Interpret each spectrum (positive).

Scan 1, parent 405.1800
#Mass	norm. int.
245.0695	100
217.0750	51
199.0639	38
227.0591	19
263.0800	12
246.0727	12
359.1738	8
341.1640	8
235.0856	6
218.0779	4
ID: Ranked ion formulas (unconfirmed): C16H29N4O6S+, score 0.33. Retention time: 1.0 min.

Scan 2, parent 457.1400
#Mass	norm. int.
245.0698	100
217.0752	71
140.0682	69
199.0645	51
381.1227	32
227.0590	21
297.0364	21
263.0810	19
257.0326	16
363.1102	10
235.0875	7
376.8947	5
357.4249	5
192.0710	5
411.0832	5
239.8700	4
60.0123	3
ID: Ranked ion formulas (unconfirmed): C21H26N2NaO6S+, score 0.32. Retention time: 1.0 min.

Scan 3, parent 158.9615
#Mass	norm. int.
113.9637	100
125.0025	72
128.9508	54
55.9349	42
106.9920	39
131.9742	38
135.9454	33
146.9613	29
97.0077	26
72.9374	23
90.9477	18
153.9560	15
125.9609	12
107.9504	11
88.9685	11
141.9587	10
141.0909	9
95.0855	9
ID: Likely inorganic or metal-containing ion. Retention time: 1.0 min.

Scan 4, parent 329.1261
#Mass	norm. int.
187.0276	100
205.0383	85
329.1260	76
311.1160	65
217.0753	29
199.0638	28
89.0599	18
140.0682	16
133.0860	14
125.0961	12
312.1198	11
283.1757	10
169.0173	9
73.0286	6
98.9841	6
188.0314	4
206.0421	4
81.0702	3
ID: Ranked ion formulas (unconfirmed): C12H27O6P2+, score 0.20. Mass differences fit H2O to 311.1160. Small ions: 133.0860 C6H13O3+, 125.0961 C8H13O+, 89.0599 C4H9O2+, 73.0286 C3H5O2+. Commonly read as 89.0599 (polyethylene glycol unit), though other structures fit. Retention time: 1.0 min.

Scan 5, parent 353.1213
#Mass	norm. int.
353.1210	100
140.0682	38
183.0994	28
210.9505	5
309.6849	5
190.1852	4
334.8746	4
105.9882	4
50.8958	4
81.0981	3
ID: Ion formula probably C15H22NaO8+. A better scan would help confirm this. Retention time: 1.1 min.

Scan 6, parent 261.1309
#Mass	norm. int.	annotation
261.1309	100	C10H22NaO6+ precursor
143.1067	17	C8H15O2+ (C2H7NaO4 lost)
125.0961	11	C8H13O+ (C2H9NaO5 lost)
171.0856	9
243.0311	5
180.0905	5
107.0855	4	C8H11+ (C2H11NaO6 lost)
162.0804	2
71.0494	2	C4H7O+ (C6H15NaO5 lost)
97.1013	2	C7H13+ (C3H9NaO6 lost)
158.9740	2
144.1102	1
57.0704	1	C4H9+
90.9479	1
85.0649	1	C5H9O+ (C5H13NaO5 lost)
217.0520	1
137.0595	1	C8H9O2+ (C2H13NaO4 lost)
83.0857	1	C6H11+ (C4H11NaO6 lost)
ID: [M+Na]+ of C10H22O6, probably pentaethylene glycol, OCCOCCOCCOCCOCCO. Likely class: Organooxygen compounds. This ion alone may not settle the call. Retention time: 1.1 min.

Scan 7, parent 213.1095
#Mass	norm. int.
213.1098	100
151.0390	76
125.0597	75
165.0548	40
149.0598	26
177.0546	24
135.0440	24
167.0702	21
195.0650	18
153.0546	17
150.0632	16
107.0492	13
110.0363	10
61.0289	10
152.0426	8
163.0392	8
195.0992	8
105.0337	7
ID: Ion formula probably C9H18NaO4+. The call may need more than this one scan. Some main peaks are unassigned, so the spectrum may be mixed. Retention time: 1.1 min.

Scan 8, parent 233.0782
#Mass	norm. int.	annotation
233.0786	100	C11H14NaO4+ precursor
199.0965	31
153.0912	24	C9H13O2+ (C2HNaO2 lost)
95.0491	24	C6H7O+ (C5H7NaO3 lost)
187.0278	22
205.0386	17
109.0646	13	C7H9O+ (C4H5NaO3 lost)
210.9502	12
84.9597	12
181.0862	9	C10H13O3+ (CHNaO lost)
169.0858	9	C9H13O3+ (C2HNaO lost)
217.1077	9
99.0441	8	C5H7O2+ (C6H7NaO2 lost)
125.0967	8	C8H13O+ (C3HNaO3 lost)
197.0806	5	C10H13O4+ (CHNa lost)
205.0813	5
137.0597	5	C8H9O2+ (C3H5NaO2 lost)
107.0856	5	C8H11+ (C3H3NaO4 lost)
ID: Ion formula probably C11H14NaO4+. A better scan would help confirm this. Retention time: 1.1 min.

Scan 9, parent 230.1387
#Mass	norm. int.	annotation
97.0648	100	C6H9O+ (C5H11NO3 lost)
167.0703	50	C9H11O3+ (C2H9NO lost)
113.0598	46	C6H9O2+ (C5H11NO2 lost)
107.0855	40	C8H11+ (C3H9NO4 lost)
139.0753	37	C8H11O2+ (C3H9NO2 lost)
85.0649	33	C5H9O+ (C6H11NO3 lost)
101.0235	23	C4H5O3+ (C7H15NO lost)
151.0752	23	C9H11O2+ (C2H9NO2 lost)
123.0805	22	C8H11O+ (C3H9NO3 lost)
125.0597	22	C7H9O2+ (C4H11NO2 lost)
175.0185	20
111.0806	19	C7H11O+ (C4H9NO3 lost)
173.0391	19
167.1068	19	C10H15O2+ (CH5NO2 lost)
61.0401	18
81.0703	12	C6H9+ (C5H11NO4 lost)
95.0855	12	C7H11+ (C4H9NO4 lost)
116.0708	12
ID: Ion C11H20NO4+, likely [M+NH4]+ of C11H16O4; structure open. Retention time: 1.1 min.

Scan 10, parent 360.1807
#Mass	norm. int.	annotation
163.0754	100	C10H11O2+ (C10H15NO3 lost)
105.0335	36	C7H5O+
149.0595	12	C9H9O2+
164.0791	12
199.0608	9	C9H11O5+ (C11H15N lost)
155.0705	4
ID: Tentatively Di(propylene glycol) dibenzoate, CC(COCC(C)OC(=O)c1ccccc1)OC(=O)c1ccccc1 (C20H22O5, [M+NH4]+). Likely class: Benzene and substituted derivatives. Retention time: 1.1 min.
Ranked candidates for C20H22O5 [M+NH4]+: Di(propylene glycol) dibenzoate, CC(COCC(C)OC(=O)c1ccccc1)OC(=O)c1ccccc1: 61%; 2-(2-benzoyloxypropoxy)propyl benzoate, CC(COC(=O)c1ccccc1)OCC(C)OC(=O)c1ccccc1: 14%; 2-(1-benzoyloxypropan-2-yloxy)propyl benzoate, CC(COC(=O)c1ccccc1)OC(C)COC(=O)c1ccccc1: 6%; 3-(3-benzoyloxypropoxy)propyl benzoate, O=C(OCCCOCCCOC(=O)c1ccccc1)c1ccccc1: 4%; something else: 15%

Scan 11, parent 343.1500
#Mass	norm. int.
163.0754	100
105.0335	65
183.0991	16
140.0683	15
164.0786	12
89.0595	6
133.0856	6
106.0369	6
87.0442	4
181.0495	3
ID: Ranked ion formulas (unconfirmed): C15H23N2O7+, score 0.44. Small ions: 89.0595 C4H9O2+. Retention time: 1.1 min.

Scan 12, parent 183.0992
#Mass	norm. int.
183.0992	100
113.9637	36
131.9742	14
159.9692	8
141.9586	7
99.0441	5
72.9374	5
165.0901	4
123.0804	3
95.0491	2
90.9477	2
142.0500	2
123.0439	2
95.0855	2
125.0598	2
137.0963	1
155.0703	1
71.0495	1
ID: Ion formula probably C6H11N6O+. A better scan would help confirm this. Retention time: 1.1 min.

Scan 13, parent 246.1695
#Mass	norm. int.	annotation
187.0965	100	C9H15O4+ (C3H9N lost)
246.1698	51	C12H24NO4+ precursor
217.0752	51
199.0644	45
124.0869	39
99.0442	29	C5H7O2+ (C7H17NO2 lost)
151.0756	20	C9H11O2+ (C3H13NO2 lost)
169.0861	13	C9H13O3+ (C3H11NO lost)
95.0491	12	C6H7O+ (C6H17NO3 lost)
97.0648	12	C6H9O+ (C6H15NO3 lost)
211.0965	12
227.0596	12
89.0232	12	C3H5O3+ (C9H19NO lost)
193.0859	11
151.0390	11
115.0752	11	C6H11O2+ (C6H13NO2 lost)
69.0703	11	C5H9+ (C7H15NO4 lost)
127.0755	10	C7H11O2+ (C5H13NO2 lost)
ID: Ion C12H24NO4+, likely [M]+ of C12H24NO4; structure open. Retention time: 1.1 min.
Ranked candidates for C12H24NO4 [M]+: 2-(6-carboxyhexanoyloxy)ethyl-trimethylazanium, C[N+](C)(C)CCOC(=O)CCCCCC(=O)O (in silico): 12%; something else: 88%

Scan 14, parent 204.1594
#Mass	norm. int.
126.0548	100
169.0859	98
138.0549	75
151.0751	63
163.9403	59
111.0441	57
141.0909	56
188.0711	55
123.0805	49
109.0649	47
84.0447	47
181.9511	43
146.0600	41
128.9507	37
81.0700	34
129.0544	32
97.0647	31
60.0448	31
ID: Ion formula C10H22NO3+; adduct and structure open. A better scan would help confirm this. Some main peaks are unassigned, so the spectrum may be mixed. Retention time: 1.2 min.

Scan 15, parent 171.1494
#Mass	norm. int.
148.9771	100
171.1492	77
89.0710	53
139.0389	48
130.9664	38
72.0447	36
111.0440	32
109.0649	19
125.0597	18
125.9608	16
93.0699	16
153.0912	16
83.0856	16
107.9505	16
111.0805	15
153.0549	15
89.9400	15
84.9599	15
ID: Ion formula probably C9H19N2O+. A better scan would help confirm this. Some main peaks are unassigned, so the spectrum may be mixed. Retention time: 1.2 min.

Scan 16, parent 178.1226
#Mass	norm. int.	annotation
178.1226	100	C11H16NO+ precursor
119.0491	44	C8H7O+ (C3H9N lost)
58.0656	18	C3H8N+ (C8H8O lost)
91.0543	11	C7H7+ (C4H9NO lost)
73.0287	7
128.9507	6
146.9613	4
105.0335	4	C7H5O+ (C4H11N lost)
120.0525	4
135.9453	3
149.0121	3
81.0699	2	C6H9+ (C5H7NO lost)
99.0804	2	C6H11O+ (C5H5N lost)
97.0649	2
55.9349	2
153.9560	2
59.0734	1
136.0742	1
ID: Ion C11H16NO+, likely [M]+ of C11H16NO; structure open. Retention time: 1.2 min.
Ranked candidates for C11H16NO [M]+: trimethyl(phenacyl)azanium, C[N+](C)(C)CC(=O)c1ccccc1: 52%; something else: 48%

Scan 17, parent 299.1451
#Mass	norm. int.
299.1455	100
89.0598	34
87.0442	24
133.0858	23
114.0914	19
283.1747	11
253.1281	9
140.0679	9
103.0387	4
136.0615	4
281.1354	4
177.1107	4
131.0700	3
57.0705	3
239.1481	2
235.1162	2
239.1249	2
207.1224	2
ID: Ranked ion formulas (unconfirmed): C10H23N2O8+, score 0.78. Top candidate: [M+H]+ of C10H22N2O8. Assuming C10H23N2O8+: assigned ions: 281.1354 C10H21N2O7+, 207.1224 C9H19O5+, 133.0858 C6H13O3+, 131.0700 C6H11O3+, 114.0914 C6H12NO+, 103.0387 C4H7O3+, 89.0598 C4H9O2+, 87.0442 C4H7O2+, 57.0705 C4H9+. Mass differences fit H2O to 281.1354. Retention time: 1.2 min.

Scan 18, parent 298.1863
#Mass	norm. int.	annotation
87.0442	100	C4H7O2+
114.0915	72
140.0680	61
253.1278	42	C10H21O7+ (C2H7N lost)
281.1349	35
136.0616	33
89.0597	25	C4H9O2+
103.0391	20	C4H7O3+ (C8H21NO4 lost)
131.0707	15	C6H11O3+ (C6H17NO4 lost)
239.1246	14
133.0859	14	C6H13O3+ (C6H15NO4 lost)
232.9283	13
207.1216	12
298.1845	9	C12H28NO7+ precursor
123.1162	9	C9H15+ (C3H13NO7 lost)
212.2630	8
254.1029	8
175.0966	8
ID: Ion formula C12H28NO7+; adduct and structure open. A better scan would help confirm this. Retention time: 1.2 min.

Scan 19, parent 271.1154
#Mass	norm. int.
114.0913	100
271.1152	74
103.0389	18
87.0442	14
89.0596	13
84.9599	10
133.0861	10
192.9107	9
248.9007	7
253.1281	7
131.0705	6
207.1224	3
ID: Ion formula probably C11H20NaO6+. A better scan would help confirm this. Retention time: 1.2 min.

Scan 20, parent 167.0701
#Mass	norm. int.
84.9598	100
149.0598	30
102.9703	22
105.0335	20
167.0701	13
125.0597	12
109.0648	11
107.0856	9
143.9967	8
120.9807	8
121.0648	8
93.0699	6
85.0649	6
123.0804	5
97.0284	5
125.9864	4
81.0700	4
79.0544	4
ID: Ion C9H11O3+, likely [M+H]+ of C9H10O3; structure open. Some main peaks are unassigned, so the spectrum may be mixed. Retention time: 1.2 min.

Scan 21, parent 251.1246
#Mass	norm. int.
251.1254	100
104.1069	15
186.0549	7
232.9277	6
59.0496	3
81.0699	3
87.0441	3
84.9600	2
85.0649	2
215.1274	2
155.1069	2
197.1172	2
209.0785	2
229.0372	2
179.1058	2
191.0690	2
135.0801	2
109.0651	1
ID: Ion formula probably C12H20NaO4+. This ion alone may not settle the call. Retention time: 1.2 min.

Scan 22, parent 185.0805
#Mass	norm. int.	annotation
84.9598	100
125.0597	63	C7H9O2+ (C2H4O2 lost)
85.0649	55	C5H9O+ (C4H4O3 lost)
109.0649	49	C7H9O+ (C2H4O3 lost)
126.0550	39
167.1067	38
167.0704	31	C9H11O3+ (H2O lost)
107.0855	31	C8H11+ (CH2O4 lost)
143.9967	28
153.0548	24	C8H9O3+ (CH4O lost)
149.0598	23	C9H9O2+ (2 H2O lost)
151.0753	23
121.0649	22	C8H9O+ (CH2O2 + H2O lost)
149.0960	21
125.0959	21
123.0806	20	C8H11O+ (CH2O3 lost)
97.0647	20	C6H9O+ (C3H4O3 lost)
139.0753	20	C8H11O2+ (CH2O2 lost)
ID: Ion C9H13O4+, likely [M+H]+ of C9H12O4; structure open. Retention time: 1.2 min.

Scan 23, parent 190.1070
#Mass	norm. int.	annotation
167.9770	100
173.0811	96	C8H13O4+ (NH3 lost)
127.0754	70	C7H11O2+ (CH5NO2 lost)
137.0595	62	C8H9O2+ (2 H2O + NH3 lost)
139.9820	56
155.0706	28	C8H11O3+ (H2O + NH3 lost)
116.9665	26
69.0702	25	C5H9+ (C3H7NO4 lost)
109.0648	22	C7H9O+ (CH7NO3 lost)
99.0441	21	C5H7O2+ (C3H9NO2 lost)
105.9628	19
81.0701	18	C6H9+ (C2H7NO4 lost)
130.1227	17
97.1014	16	C7H13+ (CH3NO4 lost)
97.0650	15	C6H9O+ (C2H7NO3 lost)
84.9598	15
125.0964	13
93.0697	13	C7H9+ (CH7NO4 lost)
ID: Ion C8H16NO4+, likely [M+NH4]+ of C8H12O4; structure open. Retention time: 1.2 min.

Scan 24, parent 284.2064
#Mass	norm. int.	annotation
239.1489	100	C10H23O6+ (C2H7N lost)
89.0598	73	C4H9O2+ (C8H21NO4 lost)
133.0859	59	C6H13O3+ (C6H17NO3 lost)
240.1522	12
177.1121	10
151.0967	5	C6H15O4+ (C6H15NO2 lost)
90.0631	4
134.0894	4
195.1226	4
223.0945	3
ID: Tentatively 3,6,9,12,15-Pentaoxaheptadecan-1-ol, CCOCCOCCOCCOCCOCCO (C12H26O6, [M+NH4]+). Likely class: Organooxygen compounds. Retention time: 1.2 min.
Ranked candidates for C12H26O6 [M+NH4]+: 3,6,9,12,15-Pentaoxaheptadecan-1-ol, CCOCCOCCOCCOCCOCCO: 55%; something else: 45%

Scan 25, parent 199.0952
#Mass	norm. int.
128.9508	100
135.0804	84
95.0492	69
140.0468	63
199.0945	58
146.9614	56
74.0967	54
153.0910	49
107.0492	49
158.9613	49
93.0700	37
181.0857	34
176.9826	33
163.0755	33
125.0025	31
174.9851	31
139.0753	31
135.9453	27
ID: Mass differences fit H2O to 181.0857, CH2O2 to 153.0910, C2H4O2 to 139.0753, CH2O2 + H2O to 135.0804. Small ions: 135.0804 C9H11O+, 107.0492 C7H7O+, 95.0492 C6H7O+, 93.0700 C7H9+. Retention time: 1.2 min.

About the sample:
Species: Homo sapiens
MS platform: Q Exactive
This injection: method: C18 reverse phase, positive ESI, Q Exactive; time: day 3; extract: ethanol-water (9:1); material: oral cavity swab
Accession: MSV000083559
